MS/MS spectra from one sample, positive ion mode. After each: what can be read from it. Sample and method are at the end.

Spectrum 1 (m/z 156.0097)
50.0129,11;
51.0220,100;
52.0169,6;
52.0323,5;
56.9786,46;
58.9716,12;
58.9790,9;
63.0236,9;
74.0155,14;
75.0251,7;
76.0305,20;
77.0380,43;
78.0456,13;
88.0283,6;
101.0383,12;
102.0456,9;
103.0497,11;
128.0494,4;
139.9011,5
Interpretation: Tentative composition C6H6NO2S+. This scan alone may not settle the call. Eluted at 49 s.

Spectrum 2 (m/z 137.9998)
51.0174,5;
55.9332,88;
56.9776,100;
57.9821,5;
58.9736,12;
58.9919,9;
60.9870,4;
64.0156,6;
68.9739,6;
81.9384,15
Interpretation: Tentative composition C6H4NOS+. This scan alone may not settle the call. Much of the strong signal is not assigned to this ion. Eluted at 50 s.

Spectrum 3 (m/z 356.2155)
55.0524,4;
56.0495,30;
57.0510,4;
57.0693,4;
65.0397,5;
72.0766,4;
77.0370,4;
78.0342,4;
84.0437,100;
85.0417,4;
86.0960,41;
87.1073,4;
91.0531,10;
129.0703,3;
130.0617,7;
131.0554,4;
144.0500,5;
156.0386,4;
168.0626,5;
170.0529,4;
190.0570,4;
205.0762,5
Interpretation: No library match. Candidate ion formulas, none certain: C17H30N3O5+ (72% of fragment height). Small ions: 86.0960 C5H12N+, 56.0495 C3H6N+. Eluted at 83 s.

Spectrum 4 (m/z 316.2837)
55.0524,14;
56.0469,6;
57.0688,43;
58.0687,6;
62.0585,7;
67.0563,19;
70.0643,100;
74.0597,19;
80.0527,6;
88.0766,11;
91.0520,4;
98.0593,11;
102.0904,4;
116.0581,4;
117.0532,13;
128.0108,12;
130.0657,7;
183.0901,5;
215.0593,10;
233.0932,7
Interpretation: Fragment formulas: 70.0643 C4H8N+, 57.0688 C4H9+. Tentative composition C18H38NO3+. Eluted at 137 s.
Chance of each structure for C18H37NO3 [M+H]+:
- CCCCCCCCCCCCCCNC(C(=O)O)C(C)O, p=13%
- 2-[2-hydroxyethyl(tetradecyl)amino]acetic acid, CCCCCCCCCCCCCCN(CCO)CC(=O)O, p=8%
- other, p=79%

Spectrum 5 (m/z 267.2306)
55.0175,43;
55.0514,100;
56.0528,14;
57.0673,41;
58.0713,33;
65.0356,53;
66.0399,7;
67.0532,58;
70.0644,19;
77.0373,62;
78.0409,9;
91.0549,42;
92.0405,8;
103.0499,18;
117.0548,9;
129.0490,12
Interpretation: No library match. Formula: undetermined. Small ions: 55.0175 C3H3O+. Eluted at 143 s.

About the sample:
Source: Antarctic bacteria
Mass spectrometer: Agilent QTOF
Preparation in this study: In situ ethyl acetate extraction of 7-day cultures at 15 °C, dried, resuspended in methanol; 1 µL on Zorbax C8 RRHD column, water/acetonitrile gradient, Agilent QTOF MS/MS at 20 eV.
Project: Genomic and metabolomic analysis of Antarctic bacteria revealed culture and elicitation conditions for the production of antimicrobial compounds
Tags: Metabolome, Antarctic, Bacteria
Repository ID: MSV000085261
